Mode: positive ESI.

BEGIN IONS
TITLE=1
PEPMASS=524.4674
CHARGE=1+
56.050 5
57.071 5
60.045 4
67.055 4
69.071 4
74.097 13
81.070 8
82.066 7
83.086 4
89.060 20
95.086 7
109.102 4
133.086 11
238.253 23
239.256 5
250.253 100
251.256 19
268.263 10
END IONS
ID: Probably Cer 32:2;O3, C32H61NO4, as [M+H]+. tR 11.1 min.
Annotated peaks: 56.050: C3H6N+; 57.071: C4H9+; 67.055: C5H7+; 69.071: C5H9+; 74.097: C4H12N+; 81.070: C6H9+; 82.066: C5H8N+; 95.086: C7H11+; 238.253: C16H32N+; 250.253: C17H32N+; 268.263: C17H34NO+

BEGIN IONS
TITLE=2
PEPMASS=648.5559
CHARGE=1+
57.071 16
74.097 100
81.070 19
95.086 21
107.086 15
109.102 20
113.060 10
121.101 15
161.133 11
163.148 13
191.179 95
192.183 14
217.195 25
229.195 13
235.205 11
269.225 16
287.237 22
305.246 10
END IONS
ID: Best ion formula, uncertain: C40H74NO5+. tR 11.1 min.
Annotated peaks: 57.071: C4H9+; 81.070: C6H9+; 95.086: C7H11+; 107.086: C8H11+; 109.102: C8H13+; 113.060: C6H9O2+; 161.133: C12H17+; 163.148: C12H19+; 191.179: C14H23+; 217.195: C16H25+; 229.195: C17H25+; 235.205: C16H27O+; 287.237: C20H31O+

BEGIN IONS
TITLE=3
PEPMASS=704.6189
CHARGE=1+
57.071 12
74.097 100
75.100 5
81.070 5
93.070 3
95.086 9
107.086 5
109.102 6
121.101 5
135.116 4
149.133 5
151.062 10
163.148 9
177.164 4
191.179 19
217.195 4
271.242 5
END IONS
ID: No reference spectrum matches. No confident formula. Fragments with one fitting formula: 163.148 C12H19+, 151.062 C6H7N4O+, 109.102 C8H13+, 95.086 C7H11+. tR 11.0 min.

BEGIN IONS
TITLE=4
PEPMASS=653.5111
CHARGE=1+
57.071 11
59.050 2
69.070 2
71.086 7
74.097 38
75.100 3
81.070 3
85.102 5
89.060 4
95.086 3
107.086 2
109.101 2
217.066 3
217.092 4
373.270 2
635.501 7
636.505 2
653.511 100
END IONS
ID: Best ion formula, uncertain: C40H70NaO5+. Another ion of the same compound would help confirm this. tR 10.9 min.

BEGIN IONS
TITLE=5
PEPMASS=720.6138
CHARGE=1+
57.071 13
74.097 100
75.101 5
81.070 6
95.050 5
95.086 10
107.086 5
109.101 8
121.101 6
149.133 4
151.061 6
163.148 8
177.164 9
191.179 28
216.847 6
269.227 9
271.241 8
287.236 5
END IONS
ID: Best ion formula, uncertain: C44H82NO6+. Another ion of the same compound would help confirm this. tR 11.1 min.
Annotated peaks: 57.071: C4H9+; 74.097: C4H12N+; 81.070: C6H9+; 95.050: C6H7O+; 95.086: C7H11+; 107.086: C8H11+; 109.101: C8H13+; 149.133: C11H17+; 163.148: C12H19+; 177.164: C13H21+; 191.179: C14H23+; 269.227: C20H29+; 271.241: C20H31+

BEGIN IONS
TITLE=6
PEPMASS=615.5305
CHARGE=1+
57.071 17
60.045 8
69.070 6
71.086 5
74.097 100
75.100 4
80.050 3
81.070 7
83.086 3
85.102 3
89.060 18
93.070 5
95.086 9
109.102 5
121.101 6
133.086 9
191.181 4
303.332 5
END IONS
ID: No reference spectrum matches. No confident formula. Fragments with one fitting formula: 95.086 C7H11+, 93.070 C7H9+, 81.070 C6H9+. tR 11.0 min.

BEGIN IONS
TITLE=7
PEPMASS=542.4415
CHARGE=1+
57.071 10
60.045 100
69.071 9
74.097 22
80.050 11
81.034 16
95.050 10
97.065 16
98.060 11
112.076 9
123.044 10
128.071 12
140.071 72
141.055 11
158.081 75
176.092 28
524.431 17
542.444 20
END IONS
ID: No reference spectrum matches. No confident formula. Precursor loses H2O to 524.431. Fragments with one fitting formula: 158.081 C7H12NO3+, 141.055 C7H9O3+, 140.071 C7H10NO2+, 128.071 C6H10NO2+, 123.044 C7H7O2+, 112.076 C6H10NO+, 98.060 C5H8NO+, 97.065 C6H9O+, 95.050 C6H7O+, 81.034 C5H5O+, 80.050 C5H6N+. tR 11.0 min.

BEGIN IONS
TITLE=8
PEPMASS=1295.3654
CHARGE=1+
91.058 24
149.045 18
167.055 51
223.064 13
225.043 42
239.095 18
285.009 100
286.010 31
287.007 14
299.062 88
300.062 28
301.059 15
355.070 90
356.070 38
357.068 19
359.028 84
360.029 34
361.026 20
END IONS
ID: Likely siloxane background ion. tR 11.0 min.

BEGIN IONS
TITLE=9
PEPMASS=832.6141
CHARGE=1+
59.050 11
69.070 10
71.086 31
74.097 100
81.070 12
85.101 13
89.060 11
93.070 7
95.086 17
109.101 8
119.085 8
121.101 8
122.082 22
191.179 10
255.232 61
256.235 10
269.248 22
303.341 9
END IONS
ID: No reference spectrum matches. No confident formula. Fragments with one fitting formula: 122.082 C4H12NO3+, 119.085 C9H11+, 109.101 C8H13+, 95.086 C7H11+, 93.070 C7H9+, 89.060 C4H9O2+, 85.101 C6H13+, 81.070 C6H9+, 69.070 C5H9+, 59.050 C3H7O+. tR 11.0 min.

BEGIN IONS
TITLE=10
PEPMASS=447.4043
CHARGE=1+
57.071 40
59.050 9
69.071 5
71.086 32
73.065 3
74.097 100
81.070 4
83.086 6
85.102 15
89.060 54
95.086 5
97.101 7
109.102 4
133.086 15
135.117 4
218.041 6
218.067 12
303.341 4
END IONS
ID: Ion C26H55O5+, likely [M+H]+ of C26H54O5; structure open. Class: Organooxygen compounds. This scan alone may not settle the call. tR 11.1 min.
Annotated peaks: 57.071: C4H9+; 59.050: C3H7O+; 69.071: C5H9+; 71.086: C5H11+; 81.070: C6H9+; 83.086: C6H11+; 85.102: C6H13+; 95.086: C7H11+; 97.101: C7H13+
Chance of each structure for C26H54O5 [M+H]+: CCCCCCCCCCCCCCOCC(C)OCC(C)OCC(C)OCC(C)O (in silico) 15%; 2-[2-[2-(2-octadecoxyethoxy)ethoxy]ethoxy]ethanol, CCCCCCCCCCCCCCCCCCOCCOCCOCCOCCO 4%; something else 81%

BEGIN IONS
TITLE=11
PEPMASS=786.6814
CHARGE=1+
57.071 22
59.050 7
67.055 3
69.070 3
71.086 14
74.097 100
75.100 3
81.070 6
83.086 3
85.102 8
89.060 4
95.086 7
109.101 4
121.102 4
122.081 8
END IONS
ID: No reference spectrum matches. No confident formula. Fragments with one fitting formula: 122.081 C4H12NO3+, 95.086 C7H11+, 81.070 C6H9+. tR 11.1 min.

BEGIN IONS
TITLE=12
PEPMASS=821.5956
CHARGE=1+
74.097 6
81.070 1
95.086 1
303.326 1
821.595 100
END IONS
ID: The ion is C42H86NaO13+. Another ion of the same compound would help confirm this. tR 10.9 min.

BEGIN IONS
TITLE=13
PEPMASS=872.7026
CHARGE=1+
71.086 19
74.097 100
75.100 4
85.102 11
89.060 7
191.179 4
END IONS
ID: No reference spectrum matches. No confident formula. Fragments with one fitting formula: 89.060 C4H9O2+, 85.102 C6H13+. tR 10.9 min.

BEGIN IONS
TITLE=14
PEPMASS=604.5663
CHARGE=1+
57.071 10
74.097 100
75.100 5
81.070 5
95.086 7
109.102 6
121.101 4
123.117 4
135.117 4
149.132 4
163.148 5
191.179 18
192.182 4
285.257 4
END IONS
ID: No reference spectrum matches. No confident formula. Fragments with one fitting formula: 109.102 C8H13+, 95.086 C7H11+. tR 11.1 min.

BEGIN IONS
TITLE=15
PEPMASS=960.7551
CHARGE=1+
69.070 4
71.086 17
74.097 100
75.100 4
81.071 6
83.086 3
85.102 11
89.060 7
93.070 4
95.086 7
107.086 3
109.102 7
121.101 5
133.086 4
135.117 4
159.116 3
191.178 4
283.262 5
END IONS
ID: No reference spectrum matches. No confident formula. Fragments with one fitting formula: 109.102 C8H13+, 95.086 C7H11+, 89.060 C4H9O2+, 85.102 C6H13+, 74.097 C4H12N+, 71.086 C5H11+. tR 10.9 min.

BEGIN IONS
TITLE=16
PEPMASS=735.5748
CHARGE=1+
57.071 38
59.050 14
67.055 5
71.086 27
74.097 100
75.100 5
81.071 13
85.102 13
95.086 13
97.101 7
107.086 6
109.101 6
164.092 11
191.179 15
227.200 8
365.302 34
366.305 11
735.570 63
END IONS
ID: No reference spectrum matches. No confident formula. Fragments with one fitting formula: 109.101 C8H13+, 107.086 C8H11+, 97.101 C7H13+, 95.086 C7H11+, 85.102 C6H13+, 67.055 C5H7+. tR 11.1 min.

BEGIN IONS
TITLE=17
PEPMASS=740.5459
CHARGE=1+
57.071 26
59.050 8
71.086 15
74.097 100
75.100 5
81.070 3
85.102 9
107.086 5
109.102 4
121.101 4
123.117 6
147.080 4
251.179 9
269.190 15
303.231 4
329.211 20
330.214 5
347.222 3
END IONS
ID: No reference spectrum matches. Candidate ion formulas, none certain: C45H74NO7+ (50% of fragment height). Fragments with one fitting formula: 107.086 C8H11+, 85.102 C6H13+. tR 11.0 min.

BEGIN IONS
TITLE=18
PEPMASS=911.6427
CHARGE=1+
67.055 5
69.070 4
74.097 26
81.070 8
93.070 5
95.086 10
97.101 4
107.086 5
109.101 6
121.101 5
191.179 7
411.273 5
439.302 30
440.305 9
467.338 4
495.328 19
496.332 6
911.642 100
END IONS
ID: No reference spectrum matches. No confident formula. Fragments with one fitting formula: 109.101 C8H13+, 107.086 C8H11+, 97.101 C7H13+, 95.086 C7H11+, 93.070 C7H9+, 81.070 C6H9+, 74.097 C4H12N+, 69.070 C5H9+, 67.055 C5H7+. tR 11.0 min.

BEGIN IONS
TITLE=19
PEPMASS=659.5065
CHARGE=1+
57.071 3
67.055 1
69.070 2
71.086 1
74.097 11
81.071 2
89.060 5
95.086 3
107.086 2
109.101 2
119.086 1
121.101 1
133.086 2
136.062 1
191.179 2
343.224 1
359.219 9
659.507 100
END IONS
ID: Ion C35H72NaO9+, likely [M+Na]+ of C35H72O9; structure open. Another ion of the same compound would help confirm this. tR 11.0 min.
Annotated peaks: 57.071: C4H9+; 67.055: C5H7+; 69.070: C5H9+; 71.086: C5H11+; 81.071: C6H9+; 95.086: C7H11+; 107.086: C8H11+; 109.101: C8H13+; 119.086: C9H11+; 191.179: C14H23+; 659.507: precursor

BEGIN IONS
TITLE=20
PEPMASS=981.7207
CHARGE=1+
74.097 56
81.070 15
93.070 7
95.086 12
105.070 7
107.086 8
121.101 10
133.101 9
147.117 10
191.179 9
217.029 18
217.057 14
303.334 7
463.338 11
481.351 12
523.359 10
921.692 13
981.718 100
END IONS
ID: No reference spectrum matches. No confident formula. Fragments with one fitting formula: 107.086 C8H11+, 105.070 C8H9+, 95.086 C7H11+, 93.070 C7H9+, 81.070 C6H9+. tR 10.9 min.

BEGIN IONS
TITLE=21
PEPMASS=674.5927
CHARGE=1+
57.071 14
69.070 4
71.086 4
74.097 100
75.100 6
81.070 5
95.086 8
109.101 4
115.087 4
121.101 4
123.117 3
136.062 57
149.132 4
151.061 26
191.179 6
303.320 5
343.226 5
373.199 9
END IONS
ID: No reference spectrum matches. No confident formula. Fragments with one fitting formula: 151.061 C6H7N4O+, 136.062 C5H6N5+, 95.086 C7H11+. Possible markers: 136.062 (protonated adenine). tR 11.0 min.

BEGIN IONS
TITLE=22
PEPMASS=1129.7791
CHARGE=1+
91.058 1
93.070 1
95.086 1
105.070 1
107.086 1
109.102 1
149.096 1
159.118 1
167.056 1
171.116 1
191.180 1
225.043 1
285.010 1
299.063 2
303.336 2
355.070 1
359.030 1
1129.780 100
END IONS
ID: Ion C56H114NaO20+, likely [M+Na]+ of C56H114O20; structure open. Another ion of the same compound would help confirm this. tR 10.9 min.
Annotated peaks: 93.070: C7H9+; 95.086: C7H11+; 105.070: C8H9+; 107.086: C8H11+; 109.102: C8H13+; 149.096: C10H13O+; 167.056: C5H11O6+; 171.116: C13H15+; 191.180: C14H23+; 285.010: C7H9O12+; 359.030: C6H15O17+; 1129.780: precursor

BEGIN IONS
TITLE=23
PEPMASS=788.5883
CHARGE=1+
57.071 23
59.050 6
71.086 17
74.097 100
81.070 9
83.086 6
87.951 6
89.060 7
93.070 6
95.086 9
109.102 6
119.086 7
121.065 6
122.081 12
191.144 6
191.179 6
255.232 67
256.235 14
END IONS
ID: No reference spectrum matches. No confident formula. Fragments with one fitting formula: 122.081 C4H12NO3+, 121.065 C8H9O+, 119.086 C9H11+, 109.102 C8H13+, 95.086 C7H11+, 93.070 C7H9+, 89.060 C4H9O2+, 83.086 C6H11+, 81.070 C6H9+, 71.086 C5H11+. tR 11.0 min.

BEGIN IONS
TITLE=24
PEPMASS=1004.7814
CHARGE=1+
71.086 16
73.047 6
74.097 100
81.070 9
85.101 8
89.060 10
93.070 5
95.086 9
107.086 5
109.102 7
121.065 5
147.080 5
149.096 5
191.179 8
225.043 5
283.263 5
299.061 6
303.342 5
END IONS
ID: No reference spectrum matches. No confident formula. Fragments with one fitting formula: 121.065 C8H9O+, 109.102 C8H13+, 107.086 C8H11+, 95.086 C7H11+, 89.060 C4H9O2+, 85.101 C6H13+, 81.070 C6H9+. tR 10.9 min.

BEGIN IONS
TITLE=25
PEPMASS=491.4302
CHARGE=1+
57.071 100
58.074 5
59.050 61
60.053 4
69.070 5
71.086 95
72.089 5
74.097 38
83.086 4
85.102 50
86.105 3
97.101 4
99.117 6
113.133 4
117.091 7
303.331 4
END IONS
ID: Best ion formula, uncertain: C28H59O6+. Another ion of the same compound would help confirm this. tR 11.0 min.
Annotated peaks: 57.071: C4H9+; 59.050: C3H7O+; 69.070: C5H9+; 71.086: C5H11+; 83.086: C6H11+; 85.102: C6H13+; 99.117: C7H15+; 113.133: C8H17+; 117.091: C6H13O2+

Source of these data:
Source given for the study: environmental samples
MS platform: Q Exactive HF
Preparation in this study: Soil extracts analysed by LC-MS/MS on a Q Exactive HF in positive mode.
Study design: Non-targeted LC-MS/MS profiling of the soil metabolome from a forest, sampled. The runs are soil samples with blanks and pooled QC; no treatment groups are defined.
Method: positive mode LC-MS/MS, Q Exactive HF
Setting: forest
Material: forest soil
Study: Tuebingen Forest Soil Meta-Metabolome
MassIVE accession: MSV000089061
